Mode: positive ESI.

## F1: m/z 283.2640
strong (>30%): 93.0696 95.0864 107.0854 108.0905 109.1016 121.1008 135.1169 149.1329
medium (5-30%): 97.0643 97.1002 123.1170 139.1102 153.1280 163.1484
C18H35O2+; most likely C18H34O2 as [M+H]+. No structure assigned. Likely class: Fatty Acyls. (p = 0.86). Elutes at 266 s.
Peak formulas, by exact mass: 153.1280 C10H17O+ loss of C8H18O; 149.1329 C11H17+ loss of C7H18O2; 135.1169 C10H15+ loss of C8H20O2; 123.1170 C9H15+ loss of C9H20O2; 121.1008 C9H13+ loss of C9H22O2; 109.1016 C8H13+ loss of C10H22O2; 107.0854 C8H11+ loss of C10H24O2; 97.1002 C7H13+ loss of C11H22O2; 97.0643 C6H9O+ loss of C12H26O; 95.0864 C7H11+ loss of C11H24O2; 93.0696 C7H9+ loss of C11H26O2

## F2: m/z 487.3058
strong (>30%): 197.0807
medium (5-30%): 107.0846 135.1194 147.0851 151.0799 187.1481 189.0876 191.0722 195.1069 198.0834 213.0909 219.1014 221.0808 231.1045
Best ion formula, uncertain: C29H43O6+. (p = 0.69). Elutes at 326 s.
Peak formulas, by exact mass: 221.0808 C12H13O4+; 219.1014 C13H15O3+; 213.0909 C14H13O2+; 197.0807 C10H13O4+; 187.1481 C14H19+; 107.0846 C8H11+

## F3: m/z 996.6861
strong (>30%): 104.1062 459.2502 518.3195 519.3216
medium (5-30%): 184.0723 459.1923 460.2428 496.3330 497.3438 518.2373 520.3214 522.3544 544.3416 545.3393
Low-mass fragments fit 104.1062 C5H14NO+. Elutes at 232 s.

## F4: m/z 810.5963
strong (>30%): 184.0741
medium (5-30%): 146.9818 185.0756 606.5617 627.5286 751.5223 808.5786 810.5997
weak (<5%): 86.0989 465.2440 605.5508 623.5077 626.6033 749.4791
Probably PC 38:4, C46H84NO8P, as [M+H]+. (p = 0.84). Elutes at 406 s.
Peak formulas, by exact mass: 810.5997 precursor; 184.0741 C5H15NO4P+

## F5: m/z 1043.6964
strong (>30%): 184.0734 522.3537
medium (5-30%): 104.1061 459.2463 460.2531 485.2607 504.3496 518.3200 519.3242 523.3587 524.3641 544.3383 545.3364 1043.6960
The ion is C52H105N2O14P2+. Some main peaks are unassigned, so the spectrum may be mixed. Elutes at 226 s.

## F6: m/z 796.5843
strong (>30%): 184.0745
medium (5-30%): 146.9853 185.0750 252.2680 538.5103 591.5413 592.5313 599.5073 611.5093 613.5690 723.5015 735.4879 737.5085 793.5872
C45H83NO8P+; most likely C45H82NO8P as [M+H]+. No structure assigned. Likely class: Glycerophospholipids. (p = 0.90). Elutes at 382 s.
Peak formulas, by exact mass: 737.5085 C42H74O8P+ loss of C3H9N; 723.5015 C41H72O8P+ loss of C4H11N; 613.5690 C38H78O3P+ loss of C7H5NO5; 592.5313 C37H70NO4+; 591.5413 C41H69NO+•; 252.2680 C17H34N+; 184.0745 C5H15NO4P+; 146.9853 C4H4O4P+

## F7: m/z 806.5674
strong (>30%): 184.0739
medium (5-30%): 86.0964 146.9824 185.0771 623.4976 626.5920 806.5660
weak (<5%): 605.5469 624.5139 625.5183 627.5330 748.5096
Probably PC 38:6, C46H80NO8P, as [M+H]+. A better scan would help confirm this. (p = 0.71). Elutes at 366 s.
Peak formulas, by exact mass: 806.5660 precursor; 184.0739 C5H15NO4P+; 86.0964 C5H12N+

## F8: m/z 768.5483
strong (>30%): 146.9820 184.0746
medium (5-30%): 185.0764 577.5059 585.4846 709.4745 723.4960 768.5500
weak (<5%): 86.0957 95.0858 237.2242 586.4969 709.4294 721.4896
C43H79NO8P+; most likely C43H78NO8P as [M+H]+. No structure assigned. Likely class: Glycerophospholipids. (p = 0.76). Elutes at 403 s.
Peak formulas, by exact mass: 768.5500 precursor; 723.4960 C41H72O8P+ loss of C2H7N; 184.0746 C5H15NO4P+; 95.0858 C7H11+; 86.0957 C5H12N+

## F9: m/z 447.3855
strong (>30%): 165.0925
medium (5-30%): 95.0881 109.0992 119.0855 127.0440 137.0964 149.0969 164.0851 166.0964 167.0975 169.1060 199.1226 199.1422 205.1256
C29H51O3+; most likely C29H50O3 as [M+H]+. No structure assigned. A better scan would help confirm this. (p = 0.81). Elutes at 405 s.
Possible structures for C29H50O3 [M+H]+ (probability): Cc1c(C)c2c(c(C)c1O)CCC(C)(CCCC(C)CC(O)CC(C)CCCC(C)C)O2, p=19%; 13-hydroxy-alpha-tocopherol, Cc1c(C)c2c(c(C)c1O)CCC(C)(CCCC(C)CCCC(C)CCCC(C)CO)O2, p=7%; Cc1c(C)c2c(c(C)c1O)CCC(C)(CCCC(C)CCCC(C)CCC(O)C(C)C)O2, p=5%; Cc1c(C)c2c(c(C)c1O)CCC(C)(CCCC(C)CCCC(C)CCCC(C)(C)O)O2, p=5%; something else, p=64%
Peak formulas, by exact mass: 165.0925 C10H13O2+; 149.0969 C10H13O+; 137.0964 C9H13O+; 119.0855 C9H11+

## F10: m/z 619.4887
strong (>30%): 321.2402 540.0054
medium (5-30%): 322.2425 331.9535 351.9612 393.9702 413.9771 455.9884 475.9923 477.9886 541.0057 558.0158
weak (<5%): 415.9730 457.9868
The ion is C36H68NaO6+. Some main peaks are unassigned, so the spectrum may be mixed. Elutes at 283 s.

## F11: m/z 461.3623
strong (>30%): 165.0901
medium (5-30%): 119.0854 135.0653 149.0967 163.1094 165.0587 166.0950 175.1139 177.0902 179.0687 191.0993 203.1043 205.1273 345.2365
C29H49O4+; most likely C29H48O4 as [M+H]+. No structure assigned. Likely class: Prenol lipids. (p = 0.76). Elutes at 274 s.
Possible structures for C29H48O4 [M+H]+ (probability): 13'-carboxy-alpha-tocopherol, Cc1c(C)c2c(c(C)c1O)CCC(C)(CCCC(C)CCCC(C)CCCC(C)C(=O)O)O2, p=40%; something else, p=60%
Peak formulas, by exact mass: 177.0902 C11H13O2+; 165.0901 C10H13O2+; 149.0967 C10H13O+; 135.0653 C5H11O4+; 119.0854 C9H11+

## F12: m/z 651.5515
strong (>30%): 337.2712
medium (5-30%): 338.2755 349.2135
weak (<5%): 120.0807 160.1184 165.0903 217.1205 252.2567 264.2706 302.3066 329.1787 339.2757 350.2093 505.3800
Best ion formula, uncertain: C38H76NaO6+. A better scan would help confirm this. (p = 0.74). Elutes at 346 s.
Peak formulas, by exact mass: 337.2712 C19H38NaO3+

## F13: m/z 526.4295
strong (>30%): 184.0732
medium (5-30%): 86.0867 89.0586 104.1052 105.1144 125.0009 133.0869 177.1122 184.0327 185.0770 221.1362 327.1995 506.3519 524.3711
Low-mass fragments fit 133.0869 C6H13O3+, 105.1144 C3H13N4+. Elutes at 295 s.

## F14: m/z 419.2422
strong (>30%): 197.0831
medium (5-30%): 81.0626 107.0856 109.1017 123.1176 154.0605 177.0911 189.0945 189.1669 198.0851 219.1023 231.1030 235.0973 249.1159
Best ion formula, uncertain: C24H35O6+. Some main peaks are unassigned, so the spectrum may be mixed. Elutes at 246 s.

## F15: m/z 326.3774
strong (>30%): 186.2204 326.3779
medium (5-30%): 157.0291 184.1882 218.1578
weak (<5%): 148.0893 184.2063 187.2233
The ion is C22H48N+. A better scan would help confirm this. Elutes at 355 s.

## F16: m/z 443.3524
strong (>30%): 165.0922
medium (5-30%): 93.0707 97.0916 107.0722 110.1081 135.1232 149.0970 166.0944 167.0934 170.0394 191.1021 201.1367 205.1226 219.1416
Best ion formula, uncertain: C29H47O3+. Likely class: Prenol lipids. (p = 0.86). Elutes at 275 s.
Possible structures for C29H48O4 [M+H-H2O]+ (probability): 13'-carboxy-alpha-tocopherol, Cc1c(C)c2c(c(C)c1O)CCC(C)(CCCC(C)CCCC(C)CCCC(C)C(=O)O)O2, p=10%; something else, p=90%
Peak formulas, by exact mass: 205.1226 C13H17O2+; 165.0922 C10H13O2+; 149.0970 C10H13O+; 93.0707 C7H9+

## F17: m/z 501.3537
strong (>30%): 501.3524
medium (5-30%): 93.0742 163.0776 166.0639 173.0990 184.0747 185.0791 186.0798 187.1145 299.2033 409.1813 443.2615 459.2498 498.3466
No annotation. Elutes at 238 s.

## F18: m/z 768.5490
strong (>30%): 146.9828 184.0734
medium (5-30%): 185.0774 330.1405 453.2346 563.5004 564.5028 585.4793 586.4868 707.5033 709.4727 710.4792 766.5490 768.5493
Best ion formula, uncertain: C43H79NO8P+. Likely class: Glycerophospholipids. (p = 0.52). Elutes at 373 s.
Peak formulas, by exact mass: 768.5493 precursor; 710.4792 C39H69NO8P+ loss of C4H10; 707.5033 C41H72O7P+ loss of C2H7NO; 586.4868 C37H64NO4+ loss of C6H15O4P; 564.5028 C35H66NO4+; 563.5004 C36H67O4+; 184.0734 C5H15NO4P+

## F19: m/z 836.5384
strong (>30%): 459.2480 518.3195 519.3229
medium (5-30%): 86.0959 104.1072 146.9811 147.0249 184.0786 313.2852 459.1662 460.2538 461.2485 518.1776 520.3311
Best ion formula, uncertain: C46H79NO10P+. The call may need more than this one scan. (p = 0.53). Elutes at 221 s.

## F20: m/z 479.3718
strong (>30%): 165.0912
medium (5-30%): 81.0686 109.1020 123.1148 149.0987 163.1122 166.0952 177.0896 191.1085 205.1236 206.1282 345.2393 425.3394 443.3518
C29H51O5+; most likely C29H50O5 as [M+H]+. No structure assigned. Likely class: Prenol lipids. A better scan would help confirm this. (p = 0.91). Elutes at 277 s.
Possible structures for C29H50O5 [M+H]+ (probability): Cc1c(C)c2c(c(C)c1O)CCC(C)(CCCC(C)CCCC(C)(O)CCC(O)C(C)(C)O)O2, p=26%; Cc1c(C)c2c(c(C)c1O)CCC(C)(CCCC(CO)CCCC(CO)CCCC(C)CO)O2, p=8%; CCC(O)C(O)CCC(C)(O)CCCC(C)CCCC1(C)CCc2c(C)c(O)c(C)c(C)c2O1, p=7%; something else, p=59%
Peak formulas, by exact mass: 443.3518 C29H47O3+ loss of 2 H2O; 425.3394 C29H45O2+ loss of 3 H2O; 205.1236 C13H17O2+; 165.0912 C10H13O2+; 163.1122 C11H15O+; 109.1020 C8H13+

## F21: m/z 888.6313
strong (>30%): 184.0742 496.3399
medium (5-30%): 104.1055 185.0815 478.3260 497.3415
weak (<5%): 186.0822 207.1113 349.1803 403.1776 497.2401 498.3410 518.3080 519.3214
C48H91NO11P+; most likely C48H90NO11P as [M+H]+. No structure assigned. (p = 0.71). Elutes at 211 s.
Possible structures for C48H90NO11P [M+H]+ (probability): CCCCCCCCCCCCCCCCCCCC(=O)OCC(COP(=O)([O-])OCC[N+](C)(C)C)OC(=O)CCCCCCC1C(O)CC(=O)C1C=CC(O)CCCCC, p=4%; CCCCCCCCCCCCCCCCCCCC(=O)OC(COC(=O)CCCCCCC1C(O)CC(=O)C1C=CC(O)CCCCC)COP(=O)([O-])OCC[N+](C)(C)C, p=4%; CCCCCCCCCCCCCCCC(=O)OCC(COP(=O)([O-])OCC[N+](C)(C)C)OC(=O)CCCCCCCCCCC1C(=O)CC(O)C1C=CC(O)CCCCC (in silico), p=3%; something else, p=89%
Peak formulas, by exact mass: 518.3080 C22H49NO10P+; 496.3399 C24H51NO7P+; 185.0815 C9H13O4+; 184.0742 C5H15NO4P+

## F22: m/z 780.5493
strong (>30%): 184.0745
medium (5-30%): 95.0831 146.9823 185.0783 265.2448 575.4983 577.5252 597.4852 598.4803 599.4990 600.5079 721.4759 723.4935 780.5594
Best ion formula, uncertain: C42H80NNaO8P+. Likely class: Glycerophospholipids. (p = 0.62). Elutes at 308 s.
Peak formulas, by exact mass: 780.5594 precursor; 723.4935 C39H73NaO8P+ loss of C3H7N; 721.4759 C39H71NaO8P+ loss of C3H9N; 600.5079 C33H72NNaO4P+ loss of C9H8O4; 146.9823 C2H5NaO4P+

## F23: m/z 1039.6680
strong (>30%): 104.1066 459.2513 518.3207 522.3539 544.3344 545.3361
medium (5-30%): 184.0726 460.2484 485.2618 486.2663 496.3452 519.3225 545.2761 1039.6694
Low-mass fragments fit 104.1066 C5H14NO+. Elutes at 227 s.

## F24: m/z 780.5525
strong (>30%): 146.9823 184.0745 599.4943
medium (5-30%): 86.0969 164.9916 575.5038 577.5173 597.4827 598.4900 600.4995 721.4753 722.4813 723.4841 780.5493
Best ion formula, uncertain: C42H80NNaO8P+. Likely class: Glycerophospholipids. (p = 0.64). Elutes at 341 s.
Peak formulas, by exact mass: 780.5493 precursor; 723.4841 C38H71NNaO8P+•; 721.4753 C39H71NaO8P+ loss of C3H9N; 164.9916 C2H7NaO5P+; 146.9823 C2H5NaO4P+; 86.0969 C5H12N+

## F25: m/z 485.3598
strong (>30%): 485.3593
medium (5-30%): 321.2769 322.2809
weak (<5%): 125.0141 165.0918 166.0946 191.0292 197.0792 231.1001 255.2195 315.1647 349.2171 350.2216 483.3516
Best ion formula, uncertain: C29H50NaO4+. Another ion of the same compound would help confirm this. Elutes at 332 s.

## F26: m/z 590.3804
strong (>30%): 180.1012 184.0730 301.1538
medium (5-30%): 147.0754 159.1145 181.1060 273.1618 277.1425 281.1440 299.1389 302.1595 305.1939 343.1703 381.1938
Best ion formula, uncertain: C30H57NO8P+. Elutes at 237 s.

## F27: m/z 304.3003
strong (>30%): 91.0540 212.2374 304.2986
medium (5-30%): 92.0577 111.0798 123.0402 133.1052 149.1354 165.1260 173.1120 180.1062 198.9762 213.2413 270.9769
The ion is C21H38N+. Likely class: Benzene and substituted derivatives. A better scan would help confirm this. (p = 0.97). Elutes at 236 s.
Peak formulas, by exact mass: 304.2986 precursor; 212.2374 C14H30N+ loss of C7H8; 91.0540 C7H7+

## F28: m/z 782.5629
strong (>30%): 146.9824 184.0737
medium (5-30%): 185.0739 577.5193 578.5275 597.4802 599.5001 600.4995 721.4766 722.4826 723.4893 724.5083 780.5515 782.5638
Best ion formula, uncertain: C44H81NO8P+. Likely class: Glycerophospholipids. (p = 0.70). Elutes at 342 s.
Peak formulas, by exact mass: 782.5638 precursor; 600.4995 C38H66NO4+ loss of C6H15O4P; 597.4802 C38H63NO4+•; 577.5193 C37H69O4+; 184.0737 C5H15NO4P+

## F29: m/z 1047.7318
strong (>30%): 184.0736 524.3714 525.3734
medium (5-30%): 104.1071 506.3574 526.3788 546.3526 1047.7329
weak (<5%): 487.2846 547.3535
The ion is C52H109N2O14P2+. Some main peaks are unassigned, so the spectrum may be mixed. Elutes at 258 s.

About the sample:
Organism or sample type: Mus musculus
Instrument: impact
Study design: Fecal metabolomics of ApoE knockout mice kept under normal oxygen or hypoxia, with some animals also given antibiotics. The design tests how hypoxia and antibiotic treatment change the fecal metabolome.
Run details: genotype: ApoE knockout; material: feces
Study: ApoE-Knockout Mice Hypoxia Antibiotics
Tags: Fecal, Mouse, Hypoxia
Accession: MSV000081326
